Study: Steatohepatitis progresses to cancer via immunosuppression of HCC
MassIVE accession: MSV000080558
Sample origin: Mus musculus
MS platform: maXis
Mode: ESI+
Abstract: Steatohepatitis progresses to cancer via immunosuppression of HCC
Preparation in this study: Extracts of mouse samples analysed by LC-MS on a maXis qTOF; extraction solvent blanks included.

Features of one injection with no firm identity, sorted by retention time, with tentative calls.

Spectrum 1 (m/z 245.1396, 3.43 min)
HIGH (over 50%) | 169.088 [C9H13O3+], 181.123 [C11H17O2+], 227.133
MID (15 to 50%) | 165.130, 185.117 [C10H17O3+], 191.108 [C12H15O2+], 209.114, 229.145
LOW (up to 15%) | 79.055 [C6H7+], 93.072, 105.070 [C8H9+], 123.116 [C9H15+], 146.104, 147.117 [C11H15+], 163.113 [C11H15O+], 165.076 [C6H13O5+], 167.105, 170.092, 201.119, 202.974, 207.084, 208.045
Interpretation: Ion formula probably C12H21O5+.

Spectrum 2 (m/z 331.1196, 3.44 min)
HIGH (over 50%) | 267.103 [C17H15O3+], 295.098 [C18H15O4+]
MID (15 to 50%) | 225.094 [C15H13O2+], 249.092 [C17H13O2+], 296.101, 313.111 [C18H17O5+]
LOW (up to 15%) | 107.049 [C7H7O+], 145.065 [C10H9O+], 173.063, 179.086 [C14H11+], 207.082 [C15H11O+], 210.070, 221.100, 231.085, 234.070, 253.088, 268.105, 277.090, 285.114 [C17H17O4+], 314.109, 323.142, 329.167
Interpretation: C18H19O6+; most likely C18H18O6 as [M+H]+. No structure assigned.
Possible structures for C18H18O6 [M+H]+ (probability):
- 0.25 O=C(O)CCc1ccc(O)c(-c2cc(CCC(=O)O)ccc2O)c1
- 0.08 O=C(O)CCc1ccc(Oc2cc(CCC(=O)O)ccc2O)cc1
- 0.67 something else

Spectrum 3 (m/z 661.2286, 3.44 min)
HIGH (over 50%) | 295.100 [C18H15O4+], 313.111 [C18H17O5+]
MID (15 to 50%) | 267.105 [C17H15O3+], 296.102, 331.120 [C18H19O6+]
LOW (up to 15%) | 211.077, 221.098 [C16H13O+], 225.093 [C15H13O2+], 226.097, 239.110, 249.094, 253.088 [C16H13O3+], 268.105, 271.103, 277.088 [C18H13O3+], 278.090, 285.116, 313.056, 314.109, 332.121, 659.218, 659.274
Interpretation: Ion formula probably C36H37O12+.

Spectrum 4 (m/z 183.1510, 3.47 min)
HIGH (over 50%) | 156.140 [C9H18NO+], 183.149 [C10H19N2O+ precursor]
MID (15 to 50%) | 137.058, 159.971, 160.054
LOW (up to 15%) | 95.089, 113.966, 121.102 [C9H13+], 130.075, 131.051, 131.974, 136.074, 148.057, 156.073, 156.110, 159.062, 159.117, 160.137, 165.093, 166.082, 172.074, 173.083
Interpretation: C10H19N2O+; most likely C10H18N2O as [M+H]+. No structure assigned. This scan alone may not settle the call.

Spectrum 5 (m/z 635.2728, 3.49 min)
HIGH (over 50%) | 305.152, 591.280 [C32H39N4O7+], 635.274 [C33H39N4O9+ precursor]
MID (15 to 50%) | 140.070 [C7H10NO2+], 148.078, 287.143 [C21H19O+], 306.158, 341.106, 450.216, 451.209 [C22H31N2O8+], 592.289, 593.294, 617.277, 633.256, 633.333
LOW (up to 15%) | 122.062, 213.117, 294.220 [C16H28N3O2+], 295.099, 342.101, 452.216 [C32H26N3+], 632.274
Interpretation: Ion formula probably C33H39N4O9+. This scan alone may not settle the call.

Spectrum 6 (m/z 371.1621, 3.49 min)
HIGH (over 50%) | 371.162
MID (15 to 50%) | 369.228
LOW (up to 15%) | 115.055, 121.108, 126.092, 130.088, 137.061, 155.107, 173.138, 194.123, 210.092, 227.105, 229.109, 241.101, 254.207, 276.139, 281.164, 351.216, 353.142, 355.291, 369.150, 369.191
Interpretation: Low-mass fragments fit 115.055 C9H7+. No formula scored well. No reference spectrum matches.

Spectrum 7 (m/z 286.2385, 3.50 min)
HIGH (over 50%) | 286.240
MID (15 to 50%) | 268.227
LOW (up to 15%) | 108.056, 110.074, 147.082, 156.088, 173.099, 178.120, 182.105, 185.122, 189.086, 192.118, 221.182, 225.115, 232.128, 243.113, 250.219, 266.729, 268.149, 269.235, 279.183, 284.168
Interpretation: Ion formula probably C16H32NO3+.

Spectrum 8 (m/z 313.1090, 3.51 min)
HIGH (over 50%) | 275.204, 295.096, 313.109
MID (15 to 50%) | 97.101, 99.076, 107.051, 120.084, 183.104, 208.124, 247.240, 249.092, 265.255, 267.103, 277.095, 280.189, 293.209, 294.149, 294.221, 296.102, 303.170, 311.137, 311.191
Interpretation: Ion formula probably C18H17O5+.

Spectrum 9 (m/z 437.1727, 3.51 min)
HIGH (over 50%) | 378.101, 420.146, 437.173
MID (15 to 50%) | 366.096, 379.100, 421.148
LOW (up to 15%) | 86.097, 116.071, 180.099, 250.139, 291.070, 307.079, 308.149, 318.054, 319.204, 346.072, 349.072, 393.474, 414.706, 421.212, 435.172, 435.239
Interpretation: Neutral losses: NH3 to 420.146, C3H9N to 378.101. Low-mass fragments fit 116.071 C5H10NO2+, 86.097 C5H12N+. No formula scored well. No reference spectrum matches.

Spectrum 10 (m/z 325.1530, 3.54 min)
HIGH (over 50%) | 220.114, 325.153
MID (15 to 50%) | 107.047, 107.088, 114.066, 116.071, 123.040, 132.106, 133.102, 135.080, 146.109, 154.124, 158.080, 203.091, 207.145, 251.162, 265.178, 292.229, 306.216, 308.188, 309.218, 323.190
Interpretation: Low-mass fragments fit 154.124 C9H16NO+, 133.102 C10H13+, 116.071 C5H10NO2+, 114.066 C4H8N3O+. No formula scored well. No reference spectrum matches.

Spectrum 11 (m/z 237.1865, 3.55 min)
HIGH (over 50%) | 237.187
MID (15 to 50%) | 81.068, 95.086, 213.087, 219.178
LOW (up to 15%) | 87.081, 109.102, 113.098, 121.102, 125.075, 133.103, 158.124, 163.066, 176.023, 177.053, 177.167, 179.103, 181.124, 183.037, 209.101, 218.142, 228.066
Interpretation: Ion formula probably C15H25O2+.

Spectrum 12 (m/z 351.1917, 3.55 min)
HIGH (over 50%) | 164.071 [C9H10NO2+], 182.083 [C9H12NO3+]
MID (15 to 50%) | 136.078 [C8H10NO+], 183.085, 219.117 [C17H15+], 220.081
LOW (up to 15%) | 81.068, 119.083 [C4H11N2O2+], 121.103, 138.095, 184.141, 192.113, 226.108 [C11H16NO4+], 237.185 [C15H25O2+], 245.156 [C16H21O2+], 251.140 [C13H19N2O3+], 315.197, 317.206, 332.141, 335.211, 349.142, 349.245
Interpretation: C18H27N2O5+; most likely C18H26N2O5 as [M+H]+. No structure assigned. This scan alone may not settle the call.

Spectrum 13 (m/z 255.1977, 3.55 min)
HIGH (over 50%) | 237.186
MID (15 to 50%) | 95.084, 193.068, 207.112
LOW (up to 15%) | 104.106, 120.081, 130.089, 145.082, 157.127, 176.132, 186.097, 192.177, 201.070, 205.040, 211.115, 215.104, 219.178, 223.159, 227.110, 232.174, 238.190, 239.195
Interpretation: Neutral losses: H2O to 237.186. No formula scored well. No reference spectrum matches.

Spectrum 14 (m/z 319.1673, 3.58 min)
HIGH (over 50%) | 148.077 [C9H10NO+], 166.088 [C9H12NO2+], 194.083 [C10H12NO3+], 319.167 [C17H23N2O4+ precursor]
MID (15 to 50%) | 176.075, 273.167, 291.168, 301.157 [C17H21N2O3+]
LOW (up to 15%) | 131.084, 134.058, 135.073, 167.094, 195.088, 231.127, 231.156, 256.828, 259.148, 298.129, 302.160, 303.120, 308.193, 317.216
Interpretation: Ion formula probably C17H23N2O4+. This scan alone may not settle the call.
Possible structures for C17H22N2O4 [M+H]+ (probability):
- 0.27 CCc1c(Cc2[nH]c(C(=O)O)c(C)c2CC)[nH]c(C(=O)O)c1C
- 0.07 CCCN(C)C(=O)c1onc(-c2ccc(OC)cc2)c1C(C)O
- 0.66 something else

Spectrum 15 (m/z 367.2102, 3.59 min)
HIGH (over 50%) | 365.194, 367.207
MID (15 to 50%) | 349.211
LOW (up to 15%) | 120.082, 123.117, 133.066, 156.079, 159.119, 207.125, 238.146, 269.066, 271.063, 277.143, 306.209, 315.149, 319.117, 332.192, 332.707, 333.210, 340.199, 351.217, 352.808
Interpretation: Neutral losses: HCN to 340.199. Low-mass fragments fit 123.117 C9H15+, 120.082 C8H10N+. Often a marker: 120.082 (phenylalanine immonium); isomers are possible. No formula scored well. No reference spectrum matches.
